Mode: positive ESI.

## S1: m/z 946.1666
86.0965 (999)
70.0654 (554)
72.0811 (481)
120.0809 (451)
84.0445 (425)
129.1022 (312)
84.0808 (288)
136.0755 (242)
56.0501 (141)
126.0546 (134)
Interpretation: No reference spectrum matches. Formula: undetermined. By mass alone: 129.1022 C6H13N2O+, 120.0809 C8H10N+, 86.0965 C5H12N+, 84.0808 C5H10N+, 84.0445 C4H6NO+, 72.0811 C4H10N+, 70.0654 C4H8N+, 56.0501 C3H6N+. Commonly read as 120.0809 (phenylalanine immonium), 86.0965 (leucine or isoleucine immonium), 84.0808 (lysine or pipecolate immonium), though other structures fit. tR 4.9 min.

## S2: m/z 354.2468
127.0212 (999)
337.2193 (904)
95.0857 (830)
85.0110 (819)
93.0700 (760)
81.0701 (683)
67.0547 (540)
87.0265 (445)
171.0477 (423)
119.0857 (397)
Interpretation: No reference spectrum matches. Candidate ion formulas, none certain: C20H36NO2S+ 0.89. If C20H36NO2S+: assigned ions: 337.2193 C20H33O2S+, 171.0477 C8H11O2S+, 127.0212 C6H7OS+, 119.0857 C9H11+, 95.0857 C7H11+, 93.0700 C7H9+, 87.0265 C4H7S+, 85.0110 C4H5S+, 81.0701 C6H9+, 67.0547 C5H7+. tR 5.6 min.

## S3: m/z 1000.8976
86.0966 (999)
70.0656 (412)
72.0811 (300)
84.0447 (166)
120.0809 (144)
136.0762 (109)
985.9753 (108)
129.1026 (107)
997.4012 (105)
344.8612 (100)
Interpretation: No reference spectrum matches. Formula: undetermined. By mass alone: 136.0762 C8H10NO+, 129.1026 C6H13N2O+, 120.0809 C8H10N+, 86.0966 C5H12N+, 84.0447 C4H6NO+, 72.0811 C4H10N+, 70.0656 C4H8N+. Commonly read as 86.0966 (leucine or isoleucine immonium), 84.0447 (glutamate or glutamine fragment), 70.0656 (proline immonium), though other structures fit. tR 6.0 min.

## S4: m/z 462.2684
149.0966 (999) C10H13O+
126.0221 (416) C2H8NO3S+
462.2655 (365) precursor
337.2503 (214)
199.1486 (118) C15H19+
81.0700 (109) C6H9+
319.2430 (102) C24H31+
121.1023 (102) C9H13+
147.1167 (97) C11H15+
60.0449 (96) C2H6NO+
Interpretation: Best ion formula, uncertain: C26H40NO4S+. Estimated probability 0.57. tR 6.0 min.

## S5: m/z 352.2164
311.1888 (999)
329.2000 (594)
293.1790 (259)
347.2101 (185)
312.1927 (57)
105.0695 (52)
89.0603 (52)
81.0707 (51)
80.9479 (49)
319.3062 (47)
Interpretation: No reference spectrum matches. Formula: undetermined. By mass alone: 105.0695 C8H9+, 89.0603 C4H9O2+. tR 6.2 min.

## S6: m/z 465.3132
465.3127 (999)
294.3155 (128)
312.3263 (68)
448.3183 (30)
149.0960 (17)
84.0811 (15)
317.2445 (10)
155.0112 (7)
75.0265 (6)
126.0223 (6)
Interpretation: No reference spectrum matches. Candidate ion formulas, none certain: C26H45N2O3S+ 0.08. By mass alone: 149.0960 C10H13O+, 84.0811 C5H10N+. tR 7.0 min.

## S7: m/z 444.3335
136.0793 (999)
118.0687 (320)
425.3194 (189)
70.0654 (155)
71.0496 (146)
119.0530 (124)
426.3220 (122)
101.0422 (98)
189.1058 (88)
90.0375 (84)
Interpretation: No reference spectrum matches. Formula: undetermined. Losses from the precursor: H2O to 426.3220. By mass alone: 71.0496 C4H7O+, 70.0654 C4H8N+. Commonly read as 70.0654 (proline immonium), though other structures fit. tR 7.0 min.

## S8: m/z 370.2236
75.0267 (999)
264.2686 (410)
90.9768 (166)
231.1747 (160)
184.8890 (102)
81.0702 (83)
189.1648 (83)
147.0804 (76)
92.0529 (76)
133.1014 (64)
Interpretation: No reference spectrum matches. Candidate ion formulas, none certain: C20H36NOS2+ 0.62. If right, neutral C20H35NOS2, [M+H]+. If C20H36NOS2+: main product ions: 264.2686 C18H34N+, 231.1747 C16H23O+, 189.1648 C14H21+, 147.0804 C10H11O+, 133.1014 C10H13+, 92.0529 C3H10NS+, 81.0702 C6H9+, 75.0267 C3H7S+. tR 7.3 min.

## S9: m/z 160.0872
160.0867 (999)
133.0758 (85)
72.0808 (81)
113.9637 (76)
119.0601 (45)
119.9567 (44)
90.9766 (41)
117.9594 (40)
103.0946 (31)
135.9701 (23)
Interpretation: Best ion formula, uncertain: C9H10N3+. tR 7.5 min.

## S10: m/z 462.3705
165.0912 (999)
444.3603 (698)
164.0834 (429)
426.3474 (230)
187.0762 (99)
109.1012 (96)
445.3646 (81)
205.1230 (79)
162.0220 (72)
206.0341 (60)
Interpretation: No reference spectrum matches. Candidate ion formulas, none certain: C25H53NO4P+ 0.60; C27H48N3O3+ 0.38. If right, neutral C25H52NO4P, [M+H]+. If C25H53NO4P+: fragment formulas: 444.3603 C25H51NO3P+, 109.1012 C8H13+. Losses from the precursor: H2O to 444.3603. tR 7.8 min.
